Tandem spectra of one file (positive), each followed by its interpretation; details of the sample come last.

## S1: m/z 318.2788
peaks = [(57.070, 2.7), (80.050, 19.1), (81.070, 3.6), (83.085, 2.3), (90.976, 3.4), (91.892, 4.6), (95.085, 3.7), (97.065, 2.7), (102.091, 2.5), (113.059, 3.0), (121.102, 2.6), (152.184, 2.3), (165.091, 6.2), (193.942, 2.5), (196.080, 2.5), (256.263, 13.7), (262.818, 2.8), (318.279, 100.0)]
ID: Ion formula C21H36NO+; adduct and structure open. tR 263 s.

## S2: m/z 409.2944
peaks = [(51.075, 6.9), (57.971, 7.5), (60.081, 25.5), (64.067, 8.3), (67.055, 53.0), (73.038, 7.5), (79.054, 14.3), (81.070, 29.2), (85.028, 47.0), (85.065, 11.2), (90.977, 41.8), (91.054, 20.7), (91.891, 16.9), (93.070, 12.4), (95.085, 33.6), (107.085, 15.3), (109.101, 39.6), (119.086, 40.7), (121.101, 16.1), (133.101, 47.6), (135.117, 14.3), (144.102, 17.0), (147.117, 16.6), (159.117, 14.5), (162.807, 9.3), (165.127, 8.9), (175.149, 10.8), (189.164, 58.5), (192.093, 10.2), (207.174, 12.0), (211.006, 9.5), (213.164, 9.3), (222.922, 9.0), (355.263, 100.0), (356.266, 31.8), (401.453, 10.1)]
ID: [M+H]+ of C24H40O5; a weak lead is cholic acid, CC(CCC(=O)O)C1CCC2C3C(O)CC4CC(O)CCC4(C)C3CC(O)C12C or something close to it. tR 263 s.
Possible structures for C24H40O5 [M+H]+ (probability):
1,3,12-Trihydroxycholan-24-oic acid, CC(CCC(=O)O)C1CCC2C3CCC4CC(O)CC(O)C4(C)C3CC(O)C12C (4%)
cholic acid, CC(CCC(=O)O)C1CCC2C3C(O)CC4CC(O)CCC4(C)C3CC(O)C12C (3%)
avicholic acid, CC(CCC(=O)O)C1C(O)CC2C3C(O)CC4CC(O)CCC4(C)C3CCC21C (3%)
other (90%)
Annotated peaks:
67.055 = C5H7+
79.054 = C6H7+
81.070 = C6H9+
85.028 = C4H5O2+
85.065 = C5H9O+
91.054 = C7H7+
93.070 = C7H9+
95.085 = C7H11+
107.085 = C8H11+
109.101 = C8H13+
119.086 = C9H11+
121.101 = C9H13+
133.101 = C10H13+
135.117 = C10H15+
147.117 = C11H15+
159.117 = C12H15+
165.127 = C11H17O+
175.149 = C13H19+
189.164 = C14H21+
192.093 = C15H12+•
207.174 = C14H23O+
213.164 = C16H21+
355.263 = C24H35O2+ loss of 3 H2O

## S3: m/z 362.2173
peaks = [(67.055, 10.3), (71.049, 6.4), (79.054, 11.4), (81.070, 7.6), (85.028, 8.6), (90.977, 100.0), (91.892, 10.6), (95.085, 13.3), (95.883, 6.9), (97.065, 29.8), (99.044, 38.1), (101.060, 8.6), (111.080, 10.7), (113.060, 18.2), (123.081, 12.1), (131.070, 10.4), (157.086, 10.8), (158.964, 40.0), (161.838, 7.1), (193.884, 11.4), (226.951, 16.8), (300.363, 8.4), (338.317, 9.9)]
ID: Best ion formula, uncertain: C17H32NO7+. The call may need more than this one scan. tR 279 s.

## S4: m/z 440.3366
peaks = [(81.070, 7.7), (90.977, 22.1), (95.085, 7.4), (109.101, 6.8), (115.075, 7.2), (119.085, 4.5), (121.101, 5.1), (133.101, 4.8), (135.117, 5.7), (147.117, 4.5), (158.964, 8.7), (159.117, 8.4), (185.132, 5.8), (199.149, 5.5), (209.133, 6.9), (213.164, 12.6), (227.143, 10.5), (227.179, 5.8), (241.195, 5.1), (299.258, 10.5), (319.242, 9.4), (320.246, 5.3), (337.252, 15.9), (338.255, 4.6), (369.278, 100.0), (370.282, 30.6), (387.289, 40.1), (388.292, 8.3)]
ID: [M+NH4]+ of C25H42O5; probably Cholic Acid, Methyl Ester, COC(=O)CCC(C)C1CCC2C3C(O)CC4CC(O)CCC4(C)C3CC(O)C12C or a near isomer. Class: Steroids and steroid derivatives. tR 295 s.
Possible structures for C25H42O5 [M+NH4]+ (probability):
Cholic Acid, Methyl Ester, COC(=O)CCC(C)C1CCC2C3C(O)CC4CC(O)CCC4(C)C3CC(O)C12C (27%)
CC(CC(C)C1CCC2C3C(O)CC4CC(O)CCC4(C)C3CC(O)C12C)C(=O)O (6%)
COC(=O)CCC(C)C1CC(O)C2C3C(O)CC4CC(O)CCC4(C)C3CCC12C (3%)
other (64%)
Annotated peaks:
81.070 = C6H9+
95.085 = C7H11+
109.101 = C8H13+
115.075 = C6H11O2+
119.085 = C9H11+
121.101 = C9H13+
133.101 = C10H13+
135.117 = C10H15+
147.117 = C11H15+
159.117 = C12H15+
185.132 = C14H17+
199.149 = C15H19+
209.133 = C16H17+
213.164 = C16H21+
227.143 = C16H19O+
227.179 = C17H23+
241.195 = C18H25+
299.258 = C18H35O3+
337.252 = C24H33O+
369.278 = C25H37O2+ loss of H9NO3
387.289 = C25H39O3+ loss of 2 H2O + NH3

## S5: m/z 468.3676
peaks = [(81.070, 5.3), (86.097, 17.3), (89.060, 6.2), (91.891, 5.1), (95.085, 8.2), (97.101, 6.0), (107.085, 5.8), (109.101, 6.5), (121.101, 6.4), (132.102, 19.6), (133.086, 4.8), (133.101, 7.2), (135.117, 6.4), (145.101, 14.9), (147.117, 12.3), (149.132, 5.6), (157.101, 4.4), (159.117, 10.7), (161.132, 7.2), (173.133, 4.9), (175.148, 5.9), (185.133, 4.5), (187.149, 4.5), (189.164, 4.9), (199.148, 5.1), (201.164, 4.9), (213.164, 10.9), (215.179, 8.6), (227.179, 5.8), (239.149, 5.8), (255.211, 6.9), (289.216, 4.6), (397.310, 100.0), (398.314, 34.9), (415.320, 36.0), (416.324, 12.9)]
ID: Tentatively trihydroxycholestanoic acid, CC(CCCC(C)C1CCC2C3C(O)CC4CC(O)CCC4(C)C3CC(O)C12C)C(=O)O (C27H46O5, [M+NH4]+). Class: Steroids and steroid derivatives. tR 300 s.
Possible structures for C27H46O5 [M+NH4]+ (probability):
trihydroxycholestanoic acid, CC(CCCC(C)C1CCC2C3C(O)CC4CC(O)CCC4(C)C3CC(O)C12C)C(=O)O (66%)
CC(CCCC(C)C1CC(O)C2C3C(O)CC4CC(O)CCC4(C)C3CCC12C)C(=O)O (3%)
other (31%)
Annotated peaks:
81.070 = C6H9+
95.085 = C7H11+
97.101 = C7H13+
107.085 = C8H11+
109.101 = C8H13+
121.101 = C9H13+
133.101 = C10H13+
135.117 = C10H15+
145.101 = C11H13+
147.117 = C11H15+
149.132 = C11H17+
157.101 = C12H13+
159.117 = C12H15+
161.132 = C12H17+
173.133 = C13H17+
175.148 = C13H19+
185.133 = C14H17+
187.149 = C14H19+
189.164 = C14H21+
199.148 = C15H19+
201.164 = C15H21+
213.164 = C16H21+
215.179 = C16H23+
227.179 = C17H23+
255.211 = C19H27+
397.310 = C27H41O2+ loss of H9NO3
415.320 = C27H43O3+ loss of 2 H2O + NH3

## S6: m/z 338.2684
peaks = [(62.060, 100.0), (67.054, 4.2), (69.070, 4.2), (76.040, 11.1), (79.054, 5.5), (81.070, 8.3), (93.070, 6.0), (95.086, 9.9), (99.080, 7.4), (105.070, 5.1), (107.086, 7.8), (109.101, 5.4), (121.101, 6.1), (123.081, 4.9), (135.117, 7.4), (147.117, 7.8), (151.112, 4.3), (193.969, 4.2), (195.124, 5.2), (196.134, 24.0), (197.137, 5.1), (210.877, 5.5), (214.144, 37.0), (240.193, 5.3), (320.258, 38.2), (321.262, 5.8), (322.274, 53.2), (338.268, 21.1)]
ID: A weak lead: NAE 18:3;O, C20H35NO3, [M+H]+. tR 301 s.
Annotated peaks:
62.060 = C2H8NO+
67.054 = C5H7+
69.070 = C5H9+
76.040 = C2H6NO2+
79.054 = C6H7+
81.070 = C6H9+
93.070 = C7H9+
95.086 = C7H11+
99.080 = C6H11O+
105.070 = C8H9+
107.086 = C8H11+
109.101 = C8H13+
121.101 = C9H13+
123.081 = C8H11O+
135.117 = C10H15+
147.117 = C11H15+
151.112 = C10H15O+
196.134 = C11H18NO2+
214.144 = C11H20NO3+
320.258 = C20H34NO2+ loss of H2O
338.268 = C20H36NO3+ (precursor)

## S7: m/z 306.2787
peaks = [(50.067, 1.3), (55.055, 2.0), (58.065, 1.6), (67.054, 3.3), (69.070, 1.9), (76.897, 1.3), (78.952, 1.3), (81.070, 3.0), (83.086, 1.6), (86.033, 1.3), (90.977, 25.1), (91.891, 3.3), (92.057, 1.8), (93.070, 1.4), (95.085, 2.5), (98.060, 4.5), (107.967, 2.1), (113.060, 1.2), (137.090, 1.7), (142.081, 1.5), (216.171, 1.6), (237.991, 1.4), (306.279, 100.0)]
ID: Ion C20H36NO+, likely [M+H]+ of C20H35NO; structure open. tR 305 s.

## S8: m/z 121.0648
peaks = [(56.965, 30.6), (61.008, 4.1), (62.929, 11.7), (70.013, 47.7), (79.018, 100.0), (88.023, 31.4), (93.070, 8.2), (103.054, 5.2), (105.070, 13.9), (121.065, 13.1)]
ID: Ion formula C8H9O+; adduct and structure open. tR 307 s.

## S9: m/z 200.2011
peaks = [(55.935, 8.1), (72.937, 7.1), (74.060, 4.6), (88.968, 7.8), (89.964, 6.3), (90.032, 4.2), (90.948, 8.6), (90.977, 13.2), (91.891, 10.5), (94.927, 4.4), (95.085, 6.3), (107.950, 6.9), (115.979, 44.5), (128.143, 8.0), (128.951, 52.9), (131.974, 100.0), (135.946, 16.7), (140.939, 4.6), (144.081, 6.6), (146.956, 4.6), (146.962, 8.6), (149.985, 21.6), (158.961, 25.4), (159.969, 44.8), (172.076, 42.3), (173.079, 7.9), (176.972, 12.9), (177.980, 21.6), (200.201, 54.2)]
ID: Likely inorganic or metal-containing ion. tR 310 s.

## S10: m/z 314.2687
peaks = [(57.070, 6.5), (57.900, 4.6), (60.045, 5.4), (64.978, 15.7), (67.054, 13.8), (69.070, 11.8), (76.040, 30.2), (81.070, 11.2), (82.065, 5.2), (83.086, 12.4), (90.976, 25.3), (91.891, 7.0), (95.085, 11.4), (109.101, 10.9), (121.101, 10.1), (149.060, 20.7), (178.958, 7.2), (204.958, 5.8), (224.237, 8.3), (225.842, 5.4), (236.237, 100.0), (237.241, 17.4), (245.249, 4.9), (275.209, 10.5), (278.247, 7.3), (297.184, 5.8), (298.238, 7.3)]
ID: Likely the lipid Cer 18:1;O2 (C18H35NO3, [M+H]+). tR 312 s.
Annotated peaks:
57.070 = C4H9+
60.045 = C2H6NO+
67.054 = C5H7+
69.070 = C5H9+
76.040 = C2H6NO2+
81.070 = C6H9+
82.065 = C5H8N+
83.086 = C6H11+
95.085 = C7H11+
109.101 = C8H13+
121.101 = C9H13+
224.237 = C15H30N+ loss of C3H6O3
236.237 = C16H30N+ loss of C2H6O3
278.247 = C18H32NO+ loss of 2 H2O
298.238 = C17H32NO3+ loss of CH4

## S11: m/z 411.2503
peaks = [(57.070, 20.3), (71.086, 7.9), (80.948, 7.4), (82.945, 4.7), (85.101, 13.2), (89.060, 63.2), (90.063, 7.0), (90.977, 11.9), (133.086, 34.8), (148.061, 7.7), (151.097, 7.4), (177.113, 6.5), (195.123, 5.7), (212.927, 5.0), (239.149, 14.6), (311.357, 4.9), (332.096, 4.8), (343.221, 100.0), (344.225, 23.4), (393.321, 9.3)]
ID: Best ion formula, uncertain: C24H36NaO4+. This ion alone may not settle the call. tR 344 s.

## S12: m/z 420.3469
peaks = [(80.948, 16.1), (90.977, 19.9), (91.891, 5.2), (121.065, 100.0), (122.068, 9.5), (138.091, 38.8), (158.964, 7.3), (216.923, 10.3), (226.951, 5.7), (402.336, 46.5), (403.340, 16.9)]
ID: Losses from the precursor: H2O to 402.336. Ranked ion formulas (unconfirmed): C26H46NO3+ 0.93. Top candidate: [M+H]+ of C26H45NO3. If C26H46NO3+: assigned ions: 402.336 C26H44NO2+, 138.091 C8H12NO+, 121.065 C8H9O+. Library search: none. tR 350 s.

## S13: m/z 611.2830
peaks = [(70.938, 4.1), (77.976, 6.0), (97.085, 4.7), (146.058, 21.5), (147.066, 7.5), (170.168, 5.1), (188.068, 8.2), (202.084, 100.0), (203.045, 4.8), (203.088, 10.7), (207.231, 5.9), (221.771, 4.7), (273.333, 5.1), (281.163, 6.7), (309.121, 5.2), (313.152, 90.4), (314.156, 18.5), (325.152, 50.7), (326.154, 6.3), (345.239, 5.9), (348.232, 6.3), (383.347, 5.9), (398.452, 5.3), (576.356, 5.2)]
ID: Ion C33H40N4NaO6+, likely [M+Na]+ of C33H40N4O6; structure open. Class: Tetrapyrroles and derivatives. tR 355 s.
Annotated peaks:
146.058 = C7H9NNaO+
188.068 = C9H11NNaO2+
202.084 = C10H13NNaO2+
203.045 = C10H7N2O3+
281.163 = C16H22N2NaO+
309.121 = C16H18N2NaO3+
313.152 = C16H22N2NaO3+
325.152 = C17H22N2NaO3+
348.232 = C24H30NO+

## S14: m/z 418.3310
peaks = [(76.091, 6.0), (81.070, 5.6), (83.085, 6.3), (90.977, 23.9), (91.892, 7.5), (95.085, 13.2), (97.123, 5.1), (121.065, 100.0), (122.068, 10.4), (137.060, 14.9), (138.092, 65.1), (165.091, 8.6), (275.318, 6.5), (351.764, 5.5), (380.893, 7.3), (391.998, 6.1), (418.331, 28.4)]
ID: Ion C26H44NO3+, likely [M+H]+ of C26H43NO3; structure open. Class: Phenols. tR 358 s.
Annotated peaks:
81.070 = C6H9+
83.085 = C6H11+
95.085 = C7H11+
121.065 = C8H9O+
137.060 = C8H9O2+
138.092 = C8H12NO+
165.091 = C10H13O2+
418.331 = C26H44NO3+ (precursor)

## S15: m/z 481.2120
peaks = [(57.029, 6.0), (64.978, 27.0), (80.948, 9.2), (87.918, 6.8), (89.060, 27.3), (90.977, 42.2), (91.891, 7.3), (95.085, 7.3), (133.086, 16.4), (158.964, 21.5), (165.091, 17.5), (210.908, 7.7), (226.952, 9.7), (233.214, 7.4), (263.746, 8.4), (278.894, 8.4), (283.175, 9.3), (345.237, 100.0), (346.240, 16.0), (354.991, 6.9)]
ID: Fragments with one fitting formula: 133.086 C6H13O3+, 95.085 C7H11+, 89.060 C4H9O2+. Formula: undetermined. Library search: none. tR 360 s.

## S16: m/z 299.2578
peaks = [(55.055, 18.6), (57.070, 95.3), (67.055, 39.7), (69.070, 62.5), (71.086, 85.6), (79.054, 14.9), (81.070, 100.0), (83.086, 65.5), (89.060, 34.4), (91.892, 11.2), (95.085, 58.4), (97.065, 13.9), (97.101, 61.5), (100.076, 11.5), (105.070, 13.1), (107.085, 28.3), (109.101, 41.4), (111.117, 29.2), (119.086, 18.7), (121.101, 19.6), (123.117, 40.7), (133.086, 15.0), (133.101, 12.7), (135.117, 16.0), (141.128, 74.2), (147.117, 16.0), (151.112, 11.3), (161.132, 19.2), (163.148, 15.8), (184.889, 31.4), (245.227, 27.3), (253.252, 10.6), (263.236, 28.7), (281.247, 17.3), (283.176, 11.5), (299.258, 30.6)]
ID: Ion C18H35O3+, likely [M+H]+ of C18H34O3; structure open. Class: Fatty Acyls. tR 366 s.
Possible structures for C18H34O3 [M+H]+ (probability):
9-Oxooctadecanoic acid, CCCCCCCCCC(=O)CCCCCCCC(=O)O (46%)
10-Oxooctadecanoic acid, CCCCCCCCC(=O)CCCCCCCCC(=O)O (5%)
FA 18:1+1O, CCCCCCCCC1OC1CCCCCCCC(=O)O (4%)
other (45%)
Annotated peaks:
55.055 = C4H7+
57.070 = C4H9+
67.055 = C5H7+
69.070 = C5H9+
71.086 = C5H11+
79.054 = C6H7+
81.070 = C6H9+
83.086 = C6H11+
95.085 = C7H11+
97.065 = C6H9O+
97.101 = C7H13+
105.070 = C8H9+
107.085 = C8H11+
109.101 = C8H13+
111.117 = C8H15+
119.086 = C9H11+
121.101 = C9H13+
123.117 = C9H15+
133.101 = C10H13+
135.117 = C10H15+
141.128 = C9H17O+
147.117 = C11H15+
151.112 = C10H15O+
161.132 = C12H17+
163.148 = C12H19+
245.227 = C18H29+ loss of 3 H2O
253.252 = C17H33O+ loss of CH2O2
263.236 = C18H31O+ loss of 2 H2O
281.247 = C18H33O2+ loss of H2O
299.258 = C18H35O3+ (precursor)

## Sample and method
Species: Homo sapiens
Mass spectrometer: Q Exactive
Study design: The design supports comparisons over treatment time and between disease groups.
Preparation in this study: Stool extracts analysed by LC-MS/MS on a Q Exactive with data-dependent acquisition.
Sample metadata: clinical group: Crohn's disease; time: week 2; material: feces
Project: Untargeted Metabolomics Samples UCSD
